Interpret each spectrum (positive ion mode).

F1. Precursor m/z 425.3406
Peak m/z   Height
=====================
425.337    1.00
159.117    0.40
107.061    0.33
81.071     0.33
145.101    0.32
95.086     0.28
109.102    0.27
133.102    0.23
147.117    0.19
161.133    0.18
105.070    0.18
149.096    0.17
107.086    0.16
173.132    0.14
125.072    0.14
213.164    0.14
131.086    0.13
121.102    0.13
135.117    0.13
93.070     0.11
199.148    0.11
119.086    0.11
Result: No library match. Formula: undetermined. By mass alone: 173.132 C13H17+, 161.133 C12H17+, 159.117 C12H15+, 149.096 C10H13O+, 147.117 C11H15+, 145.101 C11H13+, 135.117 C10H15+, 133.102 C10H13+, 131.086 C10H11+, 125.072 C6H9N2O+, 121.102 C9H13+, 119.086 C9H11+, 109.102 C8H13+, 107.086 C8H11+, 107.061 C6H7N2+, 105.070 C8H9+, 95.086 C7H11+, 93.070 C7H9+, 81.071 C6H9+. Retention time: 8.8 min.

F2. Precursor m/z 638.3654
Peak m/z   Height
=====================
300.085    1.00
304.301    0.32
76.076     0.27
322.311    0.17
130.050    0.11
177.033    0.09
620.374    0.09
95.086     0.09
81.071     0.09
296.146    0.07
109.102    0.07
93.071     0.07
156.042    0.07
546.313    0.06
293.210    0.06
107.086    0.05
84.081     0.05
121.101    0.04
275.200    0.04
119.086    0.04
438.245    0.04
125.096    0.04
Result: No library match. Formula: undetermined. By mass alone: 130.050 C5H8NO3+, 109.102 C8H13+, 107.086 C8H11+, 95.086 C7H11+, 93.071 C7H9+, 81.071 C6H9+, 76.076 C3H10NO+. Retention time: 9.1 min.

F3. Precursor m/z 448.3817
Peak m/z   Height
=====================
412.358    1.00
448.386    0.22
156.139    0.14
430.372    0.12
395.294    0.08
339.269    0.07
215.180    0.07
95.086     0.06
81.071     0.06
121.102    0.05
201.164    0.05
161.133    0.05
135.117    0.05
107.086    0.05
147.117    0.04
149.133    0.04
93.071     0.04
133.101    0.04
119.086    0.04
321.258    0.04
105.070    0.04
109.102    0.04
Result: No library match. Formula: undetermined. Neutral losses: H2O to 430.372. By mass alone: 161.133 C12H17+, 156.139 C9H18NO+, 135.117 C10H15+, 121.102 C9H13+, 107.086 C8H11+, 95.086 C7H11+, 81.071 C6H9+. Retention time: 9.2 min.

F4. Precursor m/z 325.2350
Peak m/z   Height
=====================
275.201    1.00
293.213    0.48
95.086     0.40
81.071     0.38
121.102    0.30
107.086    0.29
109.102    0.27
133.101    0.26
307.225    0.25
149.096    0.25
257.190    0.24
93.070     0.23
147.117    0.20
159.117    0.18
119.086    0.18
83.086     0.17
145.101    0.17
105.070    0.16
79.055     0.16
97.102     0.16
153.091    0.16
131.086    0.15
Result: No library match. Formula: undetermined. Neutral losses: H2O to 307.225. By mass alone: 121.102 C9H13+, 119.086 C9H11+, 109.102 C8H13+, 107.086 C8H11+, 105.070 C8H9+, 97.102 C7H13+, 95.086 C7H11+, 93.070 C7H9+, 83.086 C6H11+, 81.071 C6H9+, 79.055 C6H7+. Retention time: 8.6 min.

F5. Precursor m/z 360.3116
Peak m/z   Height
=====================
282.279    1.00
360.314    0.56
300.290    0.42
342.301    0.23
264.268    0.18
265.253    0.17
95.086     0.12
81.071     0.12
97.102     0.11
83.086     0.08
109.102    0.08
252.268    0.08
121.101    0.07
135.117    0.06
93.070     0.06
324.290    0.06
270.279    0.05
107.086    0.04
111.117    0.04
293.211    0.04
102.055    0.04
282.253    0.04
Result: Tentative composition C20H42NO4+. This scan alone may not settle the call. Retention time: 9.0 min.
Fragment ions: 81.071 C6H9+ | 83.086 C6H11+ | 93.070 C7H9+ | 95.086 C7H11+ | 97.102 C7H13+ | 107.086 C8H11+ | 109.102 C8H13+ | 111.117 C8H15+ | 121.101 C9H13+ | 135.117 C10H15+ | 252.268 C17H34N+ | 264.268 C18H34N+ loss of C2H8O4 | 265.253 C18H33O+ loss of C2H9NO3 | 270.279 C17H36NO+ loss of C3H6O3 | 282.279 C18H36NO+ loss of C2H6O3 | 300.290 C18H38NO2+ loss of C2H4O2 | 324.290 C20H38NO2+ loss of 2 H2O | 342.301 C20H40NO3+ loss of H2O | 360.314 C20H42NO4+ precursor

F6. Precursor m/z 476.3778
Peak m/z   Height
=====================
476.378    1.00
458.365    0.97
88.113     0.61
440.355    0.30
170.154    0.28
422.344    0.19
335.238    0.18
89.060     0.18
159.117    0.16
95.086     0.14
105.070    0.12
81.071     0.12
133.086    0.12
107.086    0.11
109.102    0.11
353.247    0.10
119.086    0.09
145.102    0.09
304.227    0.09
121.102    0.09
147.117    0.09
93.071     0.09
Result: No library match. Formula: undetermined. By mass alone: 159.117 C12H15+, 147.117 C11H15+, 145.102 C11H13+, 133.086 C6H13O3+, 121.102 C9H13+, 119.086 C9H11+, 109.102 C8H13+, 107.086 C8H11+, 105.070 C8H9+, 95.086 C7H11+, 93.071 C7H9+, 89.060 C4H9O2+, 88.113 C5H14N+, 81.071 C6H9+. Commonly read as 89.060 (polyethylene glycol unit), though other structures fit. Retention time: 8.5 min.

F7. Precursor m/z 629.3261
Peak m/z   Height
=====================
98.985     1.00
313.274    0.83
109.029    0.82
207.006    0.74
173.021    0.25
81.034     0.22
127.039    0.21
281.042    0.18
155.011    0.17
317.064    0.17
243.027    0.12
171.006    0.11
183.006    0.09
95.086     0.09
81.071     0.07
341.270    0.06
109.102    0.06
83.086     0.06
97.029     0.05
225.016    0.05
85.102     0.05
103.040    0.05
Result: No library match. Formula candidates: C28H50N2NaO12+ (score 0.14, explains 100%). By mass alone: 127.039 C6H7O3+, 109.102 C8H13+, 109.029 C6H5O2+, 103.040 C4H7O3+, 97.029 C5H5O2+, 95.086 C7H11+, 85.102 C6H13+, 83.086 C6H11+, 81.071 C6H9+, 81.034 C5H5O+. Retention time: 9.3 min.

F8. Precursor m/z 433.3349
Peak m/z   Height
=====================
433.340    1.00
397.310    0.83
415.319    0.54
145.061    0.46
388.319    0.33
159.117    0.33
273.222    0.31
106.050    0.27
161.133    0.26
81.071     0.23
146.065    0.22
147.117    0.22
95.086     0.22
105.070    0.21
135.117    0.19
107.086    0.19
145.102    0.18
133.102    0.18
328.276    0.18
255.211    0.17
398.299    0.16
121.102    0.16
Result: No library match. Formula: undetermined. Neutral losses: H2O + NH3 to 398.299. By mass alone: 161.133 C12H17+, 159.117 C12H15+, 147.117 C11H15+, 145.102 C11H13+, 145.061 C5H9N2O3+, 135.117 C10H15+, 133.102 C10H13+, 121.102 C9H13+, 107.086 C8H11+, 106.050 C3H8NO3+, 105.070 C8H9+, 95.086 C7H11+, 81.071 C6H9+. Retention time: 9.2 min.

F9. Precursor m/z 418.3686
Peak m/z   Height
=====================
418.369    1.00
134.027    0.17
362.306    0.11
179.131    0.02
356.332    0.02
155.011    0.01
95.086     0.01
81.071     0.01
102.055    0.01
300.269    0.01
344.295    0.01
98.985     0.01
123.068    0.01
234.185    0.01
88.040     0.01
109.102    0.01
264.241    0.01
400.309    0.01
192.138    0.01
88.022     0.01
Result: Tentative composition C27H48NO2+. Retention time: 9.5 min.

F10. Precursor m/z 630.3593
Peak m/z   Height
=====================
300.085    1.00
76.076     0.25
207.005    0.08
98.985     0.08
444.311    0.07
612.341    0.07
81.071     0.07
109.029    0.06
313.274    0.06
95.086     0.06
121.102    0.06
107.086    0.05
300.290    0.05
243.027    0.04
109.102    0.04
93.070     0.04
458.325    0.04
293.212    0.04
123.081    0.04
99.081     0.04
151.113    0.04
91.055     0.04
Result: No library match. Formula: undetermined. By mass alone: 121.102 C9H13+, 109.029 C6H5O2+, 107.086 C8H11+, 95.086 C7H11+, 81.071 C6H9+, 76.076 C3H10NO+. Retention time: 9.0 min.

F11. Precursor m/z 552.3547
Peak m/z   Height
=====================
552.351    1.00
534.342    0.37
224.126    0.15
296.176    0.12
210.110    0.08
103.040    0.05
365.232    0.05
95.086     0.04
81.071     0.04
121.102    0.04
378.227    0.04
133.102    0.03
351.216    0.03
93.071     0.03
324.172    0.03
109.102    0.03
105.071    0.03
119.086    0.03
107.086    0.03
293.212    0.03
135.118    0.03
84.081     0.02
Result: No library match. Formula: undetermined. By mass alone: 135.118 C10H15+, 133.102 C10H13+, 121.102 C9H13+, 119.086 C9H11+, 109.102 C8H13+, 107.086 C8H11+, 105.071 C8H9+, 103.040 C4H7O3+, 95.086 C7H11+, 93.071 C7H9+, 84.081 C5H10N+, 81.071 C6H9+. Retention time: 8.3 min.

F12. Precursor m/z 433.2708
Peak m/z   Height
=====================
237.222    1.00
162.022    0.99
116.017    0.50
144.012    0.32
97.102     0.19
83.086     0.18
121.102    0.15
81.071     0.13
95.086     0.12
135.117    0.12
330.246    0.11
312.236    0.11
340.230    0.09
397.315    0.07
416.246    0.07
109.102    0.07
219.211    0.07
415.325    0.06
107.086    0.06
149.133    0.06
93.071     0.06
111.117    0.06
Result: Tentative composition C21H41N2O5S+. Retention time: 8.6 min.
Chance of each structure for C21H40N2O5S [M+H]+: CCCCCCCCCCCCCC(O)CC(=O)NC(CS)C(=O)NCC(=O)O (in silico) (18%) | not listed (82%)
Fragment ions: 81.071 C6H9+ | 83.086 C6H11+ | 93.071 C7H9+ | 95.086 C7H11+ | 97.102 C7H13+ | 107.086 C8H11+ | 109.102 C8H13+ | 111.117 C8H15+ | 116.017 C4H6NOS+ | 121.102 C9H13+ | 135.117 C10H15+ | 144.012 C5H6NO2S+ | 149.133 C11H17+ | 162.022 C5H8NO3S+ | 219.211 C16H27+ | 237.222 C16H29O+ | 312.236 C18H34NOS+ | 330.246 C18H36NO2S+ | 340.230 C19H34NO2S+ loss of C2H7NO3 | 416.246 C21H38NO5S+ loss of NH3

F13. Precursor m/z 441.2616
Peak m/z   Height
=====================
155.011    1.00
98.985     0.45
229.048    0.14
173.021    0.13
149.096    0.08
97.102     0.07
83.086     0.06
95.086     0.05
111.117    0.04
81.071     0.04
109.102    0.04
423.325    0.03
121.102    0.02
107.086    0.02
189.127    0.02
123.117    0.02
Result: A weak lead: LPG O-14:1, C20H41O8P, [M+H]+. Retention time: 9.0 min.
Fragment ions: 83.086 C6H11+ | 95.086 C7H11+ | 97.102 C7H13+ | 98.985 H4O4P+ | 111.117 C8H15+ | 149.096 C10H13O+ | 155.011 C3H8O5P+ | 173.021 C3H10O6P+ | 229.048 C6H14O7P+

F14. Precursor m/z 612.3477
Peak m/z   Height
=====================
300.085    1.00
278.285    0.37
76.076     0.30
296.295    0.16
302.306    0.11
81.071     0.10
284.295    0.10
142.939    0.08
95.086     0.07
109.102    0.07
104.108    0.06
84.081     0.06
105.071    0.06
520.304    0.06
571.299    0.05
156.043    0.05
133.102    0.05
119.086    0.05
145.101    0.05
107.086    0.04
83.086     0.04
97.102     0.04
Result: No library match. Formula: undetermined. By mass alone: 109.102 C8H13+, 105.071 C8H9+, 104.108 C5H14NO+, 95.086 C7H11+, 84.081 C5H10N+, 81.071 C6H9+, 76.076 C3H10NO+. Retention time: 8.9 min.

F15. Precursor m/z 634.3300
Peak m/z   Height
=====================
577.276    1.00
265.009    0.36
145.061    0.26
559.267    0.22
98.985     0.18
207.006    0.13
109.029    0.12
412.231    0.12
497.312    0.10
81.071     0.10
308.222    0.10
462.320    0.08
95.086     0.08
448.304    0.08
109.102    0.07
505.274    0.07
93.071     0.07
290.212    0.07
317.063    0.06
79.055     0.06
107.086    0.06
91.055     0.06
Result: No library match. Formula: undetermined. By mass alone: 145.061 C5H9N2O3+, 109.102 C8H13+, 109.029 C6H5O2+, 107.086 C8H11+, 95.086 C7H11+, 93.071 C7H9+, 91.055 C7H7+, 81.071 C6H9+, 79.055 C6H7+. Retention time: 8.9 min.

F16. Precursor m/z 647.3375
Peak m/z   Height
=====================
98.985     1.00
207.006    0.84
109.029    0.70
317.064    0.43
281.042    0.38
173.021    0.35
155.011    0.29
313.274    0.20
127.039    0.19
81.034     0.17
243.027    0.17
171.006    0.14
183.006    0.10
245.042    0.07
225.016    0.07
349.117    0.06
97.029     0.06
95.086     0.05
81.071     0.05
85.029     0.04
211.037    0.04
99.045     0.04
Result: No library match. Formula: undetermined. By mass alone: 127.039 C6H7O3+, 109.029 C6H5O2+, 97.029 C5H5O2+, 95.086 C7H11+, 81.034 C5H5O+. Retention time: 9.3 min.

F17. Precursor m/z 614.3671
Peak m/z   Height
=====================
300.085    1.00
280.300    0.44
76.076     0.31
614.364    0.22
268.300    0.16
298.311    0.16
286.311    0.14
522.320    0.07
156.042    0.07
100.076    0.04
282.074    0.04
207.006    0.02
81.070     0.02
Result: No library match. Formula candidates: C28H57NO11P+ (score 0.57, explains 98%); C35H52NO8+ (score 0.28, explains 93%); C33H53NNaO8+ (score 0.12, explains 98%). Top candidate: [M+H]+ of C28H56NO11P. Under C28H57NO11P+: assigned ions: 522.320 C25H49NO8P+, 300.085 C9H19NO8P+, 298.311 C19H40NO+, 286.311 C18H40NO+, 280.300 C19H38N+, 268.300 C18H38N+, 156.042 C3H11NO4P+, 76.076 C3H10NO+. Retention time: 9.3 min.

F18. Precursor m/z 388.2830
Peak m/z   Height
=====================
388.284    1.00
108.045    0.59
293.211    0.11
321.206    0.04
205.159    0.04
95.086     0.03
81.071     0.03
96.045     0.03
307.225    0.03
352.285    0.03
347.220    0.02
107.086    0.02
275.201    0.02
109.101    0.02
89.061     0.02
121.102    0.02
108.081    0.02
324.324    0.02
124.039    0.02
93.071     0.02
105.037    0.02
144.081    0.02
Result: Probably FA 18:2 amide of gamma-aminobutyric acid, C22H39NO3, as [M+Na]+. Retention time: 9.0 min.
Fragment ions: 81.071 C6H9+ | 95.086 C7H11+ | 96.045 C5H6NO+ | 107.086 C8H11+ | 108.045 C6H6NO+ | 205.159 C14H21O+ | 275.201 C18H27O2+ | 293.211 C18H29O3+ loss of C4H10NNa | 307.225 C17H32NaO3+ loss of C5H7N | 352.285 C21H38NO3+ loss of CHNa | 388.284 C22H39NNaO3+ precursor

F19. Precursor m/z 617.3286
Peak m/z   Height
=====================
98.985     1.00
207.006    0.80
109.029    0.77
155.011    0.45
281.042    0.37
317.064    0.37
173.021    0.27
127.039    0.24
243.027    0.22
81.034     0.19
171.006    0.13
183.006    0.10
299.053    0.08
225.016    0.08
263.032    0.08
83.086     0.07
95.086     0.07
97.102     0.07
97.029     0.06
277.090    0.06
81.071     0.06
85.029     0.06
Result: Tentative composition C27H54O13P+. Retention time: 9.2 min.
Fragment ions: 81.034 C5H5O+ | 81.071 C6H9+ | 83.086 C6H11+ | 85.029 C4H5O2+ | 95.086 C7H11+ | 97.029 C5H5O2+ | 97.102 C7H13+ | 98.985 H4O4P+ | 109.029 C6H5O2+ | 127.039 C6H7O3+ | 155.011 C3H8O5P+ | 171.006 C3H8O6P+ | 173.021 C3H10O6P+ | 183.006 C4H8O6P+ | 207.006 C6H8O6P+ | 225.016 C6H10O7P+ | 243.027 C6H12O8P+ | 263.032 C9H12O7P+ | 281.042 C9H14O8P+ | 299.053 C9H16O9P+ | 317.064 C9H18O10P+

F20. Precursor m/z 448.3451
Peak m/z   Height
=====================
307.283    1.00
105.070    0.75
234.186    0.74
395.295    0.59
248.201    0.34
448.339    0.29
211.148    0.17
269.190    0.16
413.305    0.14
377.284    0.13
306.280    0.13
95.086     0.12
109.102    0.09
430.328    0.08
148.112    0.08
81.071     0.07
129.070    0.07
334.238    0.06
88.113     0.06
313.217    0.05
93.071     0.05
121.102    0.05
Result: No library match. Formula: undetermined. By mass alone: 148.112 C10H14N+, 129.070 C10H9+, 121.102 C9H13+, 109.102 C8H13+, 105.070 C8H9+, 95.086 C7H11+, 93.071 C7H9+, 88.113 C5H14N+, 81.071 C6H9+. Retention time: 8.5 min.

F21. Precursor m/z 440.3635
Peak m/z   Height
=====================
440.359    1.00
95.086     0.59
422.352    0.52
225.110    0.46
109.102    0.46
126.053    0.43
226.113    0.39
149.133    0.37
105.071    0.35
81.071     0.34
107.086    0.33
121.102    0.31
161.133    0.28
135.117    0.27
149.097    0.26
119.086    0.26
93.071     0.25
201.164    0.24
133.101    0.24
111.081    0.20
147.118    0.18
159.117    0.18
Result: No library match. Formula: undetermined. Neutral losses: H2O to 422.352. By mass alone: 161.133 C12H17+, 159.117 C12H15+, 149.133 C11H17+, 149.097 C10H13O+, 147.118 C11H15+, 135.117 C10H15+, 133.101 C10H13+, 121.102 C9H13+, 119.086 C9H11+, 111.081 C7H11O+, 109.102 C8H13+, 107.086 C8H11+, 105.071 C8H9+, 95.086 C7H11+, 93.071 C7H9+, 81.071 C6H9+. Retention time: 9.1 min.

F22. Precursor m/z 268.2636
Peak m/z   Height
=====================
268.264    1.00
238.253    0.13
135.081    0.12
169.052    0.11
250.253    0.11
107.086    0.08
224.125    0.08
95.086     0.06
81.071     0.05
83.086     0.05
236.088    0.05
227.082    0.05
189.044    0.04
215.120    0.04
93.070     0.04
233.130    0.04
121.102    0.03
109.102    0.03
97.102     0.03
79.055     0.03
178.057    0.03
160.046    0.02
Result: The ion is C17H34NO+. Retention time: 8.3 min.

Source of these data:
Organism or sample type: Mus musculus
Acquired on: Q Exactive
Study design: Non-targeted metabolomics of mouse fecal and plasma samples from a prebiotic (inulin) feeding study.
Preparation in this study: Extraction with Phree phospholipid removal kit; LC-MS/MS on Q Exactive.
Material: feces
Treatment: inulin prebiotic
Extract: Phree phospholipid removal kit
Project: Plasma and Fecal Samples
Repository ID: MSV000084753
